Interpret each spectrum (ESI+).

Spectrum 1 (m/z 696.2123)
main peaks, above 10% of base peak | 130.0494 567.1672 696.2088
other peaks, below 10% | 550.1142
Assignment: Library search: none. No confident formula. Precursor loses C5H7NO3 to 567.1672. Fragments with one fitting formula: 130.0494 C5H8NO3+. It comes off at 6.1 min.

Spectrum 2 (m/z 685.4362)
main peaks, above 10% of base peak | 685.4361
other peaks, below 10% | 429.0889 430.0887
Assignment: Reads as siloxane background ion. It comes off at 12.7 min.

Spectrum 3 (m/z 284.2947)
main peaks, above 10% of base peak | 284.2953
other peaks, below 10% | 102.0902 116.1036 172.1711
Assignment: The ion is C18H38NO+. It comes off at 12.3 min.

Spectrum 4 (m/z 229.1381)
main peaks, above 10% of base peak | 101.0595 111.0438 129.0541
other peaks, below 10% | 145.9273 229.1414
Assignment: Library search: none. No confident formula. It comes off at 4.6 min.

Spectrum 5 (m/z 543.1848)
main peaks, above 10% of base peak | 117.0539 [C5H9O3+] 343.0967 347.0927 409.1281 [C23H21O7+] 421.1284 [C24H21O7+] 423.1441 [C24H23O7+] 427.1384 [C23H23O8+] 451.1402 [C25H23O8+] 463.1413 525.1760 [C28H29O10+]
other peaks, below 10% | 319.0981 321.0763 [C19H13O5+] 345.1109 [C22H17O4+] 359.0919 361.1059 [C22H17O5+] 387.1241 389.1042 405.1333 [C24H21O6+] 415.1206 469.1485 [C25H25O9+] 489.1548 [C28H25O8+] 507.1620 543.1852 [C28H31O11+ (precursor)]
Assignment: Ion formula probably C28H31O11+. It comes off at 5.4 min.

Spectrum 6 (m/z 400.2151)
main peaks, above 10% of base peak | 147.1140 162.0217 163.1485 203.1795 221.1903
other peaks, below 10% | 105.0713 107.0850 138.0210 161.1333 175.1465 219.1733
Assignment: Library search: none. No confident formula. Fragments with one fitting formula: 163.1485 C12H19+, 107.0850 C8H11+. It comes off at 4.8 min.

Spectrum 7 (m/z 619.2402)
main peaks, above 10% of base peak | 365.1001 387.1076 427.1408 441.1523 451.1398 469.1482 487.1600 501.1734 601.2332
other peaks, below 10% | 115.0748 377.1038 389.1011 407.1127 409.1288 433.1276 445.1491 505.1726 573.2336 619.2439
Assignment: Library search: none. Candidate ion formulas, none certain: C32H35N4O9+ 0.27. It comes off at 5.2 min.

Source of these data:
Species: Streptomyces sp. MBT84
Instrument: Shimadzu 9030 QTOF mass spectrometer
Study design: Streptomyces sp. MBT84 was grown on minimal medium agar with or without catechol to test whether catechol elicits expression of biosynthetic gene clusters. Extracts were profiled by LC-MS/MS and molecular networking, alongside medium blanks.
Material: agar culture extract
Treatment: catechol
Time: 5 days
Medium: minimal medium agar with 1% glycerol, 0.5% mannitol, 25 mM TES
Dose: 100 µM
Dataset: Dataset Creation from GNPS Molcular Networking
